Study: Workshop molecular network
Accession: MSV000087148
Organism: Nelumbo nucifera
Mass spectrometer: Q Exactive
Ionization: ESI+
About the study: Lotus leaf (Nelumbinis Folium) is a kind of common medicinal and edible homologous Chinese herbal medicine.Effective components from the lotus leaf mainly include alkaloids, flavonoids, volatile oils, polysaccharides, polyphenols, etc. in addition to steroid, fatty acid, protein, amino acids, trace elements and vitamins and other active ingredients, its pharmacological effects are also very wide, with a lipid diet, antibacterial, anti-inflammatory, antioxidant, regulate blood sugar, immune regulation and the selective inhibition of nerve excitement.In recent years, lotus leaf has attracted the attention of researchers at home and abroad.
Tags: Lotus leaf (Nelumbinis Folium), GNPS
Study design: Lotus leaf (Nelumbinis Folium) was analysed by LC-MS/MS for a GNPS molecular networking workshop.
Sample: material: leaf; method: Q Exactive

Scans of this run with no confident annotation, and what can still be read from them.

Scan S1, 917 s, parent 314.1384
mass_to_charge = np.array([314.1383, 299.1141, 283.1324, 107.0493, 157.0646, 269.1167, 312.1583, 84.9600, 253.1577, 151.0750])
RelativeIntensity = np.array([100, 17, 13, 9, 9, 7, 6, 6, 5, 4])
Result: Fragments: 157.0646 C11H9O+, 107.0493 C7H7O+. Tentative composition C18H20NO4+.

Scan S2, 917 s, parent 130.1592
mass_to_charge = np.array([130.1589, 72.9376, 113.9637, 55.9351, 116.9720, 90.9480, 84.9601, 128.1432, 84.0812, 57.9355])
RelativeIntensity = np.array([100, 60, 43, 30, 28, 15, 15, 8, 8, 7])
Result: Tentative composition C8H20N+. Some main peaks are unassigned, so the spectrum may be mixed.

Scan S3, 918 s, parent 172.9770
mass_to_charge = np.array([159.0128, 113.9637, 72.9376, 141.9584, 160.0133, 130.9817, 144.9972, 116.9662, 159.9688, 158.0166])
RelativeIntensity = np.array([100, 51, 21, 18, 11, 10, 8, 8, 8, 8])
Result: Reads as inorganic or metal-containing ion. (p = 0.80)

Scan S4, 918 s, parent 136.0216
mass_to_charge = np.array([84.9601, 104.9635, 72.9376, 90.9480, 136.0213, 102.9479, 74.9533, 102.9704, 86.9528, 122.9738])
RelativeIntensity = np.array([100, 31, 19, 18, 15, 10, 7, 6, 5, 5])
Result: Reads as inorganic or metal-containing ion. (p = 0.80)

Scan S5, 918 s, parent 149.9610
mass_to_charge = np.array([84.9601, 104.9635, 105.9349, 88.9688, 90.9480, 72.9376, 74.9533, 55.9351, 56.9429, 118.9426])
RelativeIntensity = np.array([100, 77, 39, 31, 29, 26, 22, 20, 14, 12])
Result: Reads as inorganic or metal-containing ion. (p = 0.80)

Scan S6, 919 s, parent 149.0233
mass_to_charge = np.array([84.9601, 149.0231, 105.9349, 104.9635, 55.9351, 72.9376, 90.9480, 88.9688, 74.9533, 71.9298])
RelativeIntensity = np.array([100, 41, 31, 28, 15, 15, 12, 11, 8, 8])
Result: Reads as inorganic or metal-containing ion. (p = 0.80)

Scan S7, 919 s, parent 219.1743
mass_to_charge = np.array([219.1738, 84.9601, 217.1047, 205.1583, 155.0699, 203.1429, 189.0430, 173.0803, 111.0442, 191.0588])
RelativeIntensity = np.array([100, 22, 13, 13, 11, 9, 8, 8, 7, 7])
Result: Main product ions: 205.1583 C14H21O+, 203.1429 C14H19O+. The ion is C15H23O+.

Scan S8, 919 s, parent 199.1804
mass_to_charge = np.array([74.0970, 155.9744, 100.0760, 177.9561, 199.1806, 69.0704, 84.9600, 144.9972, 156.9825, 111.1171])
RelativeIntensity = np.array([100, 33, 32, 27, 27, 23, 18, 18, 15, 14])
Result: Tentative composition C11H23N2O+. (p = 0.60).
Possible structures for C11H22N2O [M+H]+ (probability): 3-cyclohexyl-1,1-diethylurea, CCN(CC)C(=O)NC1CCCCC1 (0.15); other (0.85)

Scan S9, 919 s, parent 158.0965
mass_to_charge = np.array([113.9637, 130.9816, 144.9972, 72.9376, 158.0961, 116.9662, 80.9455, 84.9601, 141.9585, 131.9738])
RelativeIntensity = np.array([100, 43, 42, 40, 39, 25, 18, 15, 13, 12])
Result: Reads as inorganic or metal-containing ion. (p = 0.80)

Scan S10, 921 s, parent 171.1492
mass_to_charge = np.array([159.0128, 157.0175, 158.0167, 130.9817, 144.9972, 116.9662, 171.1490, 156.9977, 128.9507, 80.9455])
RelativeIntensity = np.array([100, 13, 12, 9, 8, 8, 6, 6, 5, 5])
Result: Tentative composition C9H19N2O+. This spectrum alone may not be enough to confirm it. Some main peaks are unassigned, so the spectrum may be mixed.

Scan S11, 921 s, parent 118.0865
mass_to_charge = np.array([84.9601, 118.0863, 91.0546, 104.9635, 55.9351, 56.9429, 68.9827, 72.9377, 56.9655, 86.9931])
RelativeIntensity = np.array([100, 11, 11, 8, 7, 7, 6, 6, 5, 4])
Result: Tentative composition C5H12NO2+. A better scan would help confirm this. Some main peaks are unassigned, so the spectrum may be mixed.

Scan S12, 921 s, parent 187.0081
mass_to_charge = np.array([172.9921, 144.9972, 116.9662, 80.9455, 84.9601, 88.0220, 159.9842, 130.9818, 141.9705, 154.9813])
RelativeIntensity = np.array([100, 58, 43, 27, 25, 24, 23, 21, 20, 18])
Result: Reads as inorganic or metal-containing ion. (p = 0.80)

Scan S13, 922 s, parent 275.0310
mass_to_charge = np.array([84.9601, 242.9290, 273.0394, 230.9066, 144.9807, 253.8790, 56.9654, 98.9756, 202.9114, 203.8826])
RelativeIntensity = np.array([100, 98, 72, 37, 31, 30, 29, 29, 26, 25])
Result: Reads as inorganic or metal-containing ion. (p = 0.80)

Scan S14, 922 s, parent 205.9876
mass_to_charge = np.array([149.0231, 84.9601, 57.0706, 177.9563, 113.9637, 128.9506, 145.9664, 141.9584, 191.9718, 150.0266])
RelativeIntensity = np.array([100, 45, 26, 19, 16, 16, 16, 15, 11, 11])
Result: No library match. No formula scored well. Losses from the precursor: C2H4 to 177.9563, C2H4O2 to 145.9664.

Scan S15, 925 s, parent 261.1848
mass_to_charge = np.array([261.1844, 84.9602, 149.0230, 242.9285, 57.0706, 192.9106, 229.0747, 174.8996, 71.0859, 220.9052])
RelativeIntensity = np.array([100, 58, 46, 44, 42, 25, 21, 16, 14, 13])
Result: Tentative composition C17H25O2+. This spectrum alone may not be enough to confirm it.

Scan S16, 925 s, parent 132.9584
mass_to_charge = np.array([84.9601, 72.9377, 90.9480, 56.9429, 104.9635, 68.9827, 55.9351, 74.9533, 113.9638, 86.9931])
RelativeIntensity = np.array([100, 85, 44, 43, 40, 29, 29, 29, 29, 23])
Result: Reads as inorganic or metal-containing ion. (p = 0.80)

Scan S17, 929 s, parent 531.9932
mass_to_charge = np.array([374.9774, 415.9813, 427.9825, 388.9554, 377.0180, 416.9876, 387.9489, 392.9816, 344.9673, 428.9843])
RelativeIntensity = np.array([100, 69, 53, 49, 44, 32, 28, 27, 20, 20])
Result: Reads as inorganic or metal-containing ion. (p = 0.80)

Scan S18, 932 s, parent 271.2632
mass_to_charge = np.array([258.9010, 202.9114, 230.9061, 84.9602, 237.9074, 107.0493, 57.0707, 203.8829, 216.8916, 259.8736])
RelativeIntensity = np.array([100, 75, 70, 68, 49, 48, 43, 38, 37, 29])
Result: C17H35O2+; most likely C17H34O2 as [M+H]+. No structure assigned. Some main peaks are unassigned, so the spectrum may be mixed.

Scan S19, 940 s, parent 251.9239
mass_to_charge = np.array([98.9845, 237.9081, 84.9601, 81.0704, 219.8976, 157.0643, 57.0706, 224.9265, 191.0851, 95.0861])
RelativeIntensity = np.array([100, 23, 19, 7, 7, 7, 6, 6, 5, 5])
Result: Reads as inorganic or metal-containing ion. (p = 0.80)

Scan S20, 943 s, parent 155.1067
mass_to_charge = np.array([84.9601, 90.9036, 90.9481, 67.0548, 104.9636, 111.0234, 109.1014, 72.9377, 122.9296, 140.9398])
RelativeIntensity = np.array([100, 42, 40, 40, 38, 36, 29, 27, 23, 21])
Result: C9H15O2+; most likely C9H14O2 as [M+H]+. No structure assigned. Some main peaks are unassigned, so the spectrum may be mixed.

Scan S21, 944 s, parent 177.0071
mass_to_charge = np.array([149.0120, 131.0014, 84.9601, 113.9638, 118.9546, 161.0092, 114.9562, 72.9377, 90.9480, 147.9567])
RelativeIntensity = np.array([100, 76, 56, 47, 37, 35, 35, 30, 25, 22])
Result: Reads as inorganic or metal-containing ion. (p = 0.65)

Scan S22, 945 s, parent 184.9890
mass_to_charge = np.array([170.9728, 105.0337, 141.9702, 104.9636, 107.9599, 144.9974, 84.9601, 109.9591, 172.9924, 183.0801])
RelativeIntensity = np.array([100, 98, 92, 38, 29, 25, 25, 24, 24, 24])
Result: Reads as inorganic or metal-containing ion. (p = 0.80)

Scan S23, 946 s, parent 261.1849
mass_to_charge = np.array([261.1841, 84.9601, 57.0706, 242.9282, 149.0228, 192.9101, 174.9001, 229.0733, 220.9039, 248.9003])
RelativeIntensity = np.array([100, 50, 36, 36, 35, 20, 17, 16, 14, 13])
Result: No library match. No formula scored well.

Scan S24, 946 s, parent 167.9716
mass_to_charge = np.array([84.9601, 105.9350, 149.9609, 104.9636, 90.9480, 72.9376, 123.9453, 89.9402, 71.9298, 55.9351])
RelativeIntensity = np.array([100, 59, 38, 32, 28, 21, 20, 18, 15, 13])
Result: Reads as inorganic or metal-containing ion. (p = 0.80)

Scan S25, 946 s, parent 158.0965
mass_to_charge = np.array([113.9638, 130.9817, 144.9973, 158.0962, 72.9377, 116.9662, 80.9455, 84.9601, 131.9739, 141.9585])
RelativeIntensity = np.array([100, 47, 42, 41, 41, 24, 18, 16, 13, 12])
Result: Reads as inorganic or metal-containing ion. (p = 0.80)

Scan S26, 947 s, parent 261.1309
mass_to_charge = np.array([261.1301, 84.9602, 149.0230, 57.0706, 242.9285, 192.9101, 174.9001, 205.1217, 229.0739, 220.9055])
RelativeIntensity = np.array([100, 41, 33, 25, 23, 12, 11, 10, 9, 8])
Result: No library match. No formula scored well.

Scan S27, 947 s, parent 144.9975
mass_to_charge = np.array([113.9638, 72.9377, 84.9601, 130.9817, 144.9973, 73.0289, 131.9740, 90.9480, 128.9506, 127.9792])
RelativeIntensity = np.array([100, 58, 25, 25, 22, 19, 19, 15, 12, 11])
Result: Reads as inorganic or metal-containing ion. (p = 0.80)

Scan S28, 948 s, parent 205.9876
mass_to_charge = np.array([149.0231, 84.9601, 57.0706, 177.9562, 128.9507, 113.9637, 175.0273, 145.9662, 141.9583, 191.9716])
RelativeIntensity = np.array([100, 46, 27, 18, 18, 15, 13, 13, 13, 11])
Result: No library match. No formula scored well. Losses from the precursor: C2H4 to 177.9562, C2H4O2 to 145.9662.

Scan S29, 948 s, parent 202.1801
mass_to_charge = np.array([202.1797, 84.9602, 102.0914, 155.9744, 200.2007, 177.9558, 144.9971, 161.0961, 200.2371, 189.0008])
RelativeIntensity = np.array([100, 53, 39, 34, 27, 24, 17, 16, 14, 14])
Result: The ion is C11H24NO2+. Some main peaks are unassigned, so the spectrum may be mixed.

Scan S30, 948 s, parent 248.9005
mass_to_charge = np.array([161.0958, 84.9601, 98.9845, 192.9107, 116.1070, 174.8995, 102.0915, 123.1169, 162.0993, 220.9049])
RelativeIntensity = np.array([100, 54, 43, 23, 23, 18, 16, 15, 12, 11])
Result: Reads as inorganic or metal-containing ion. (p = 0.80)
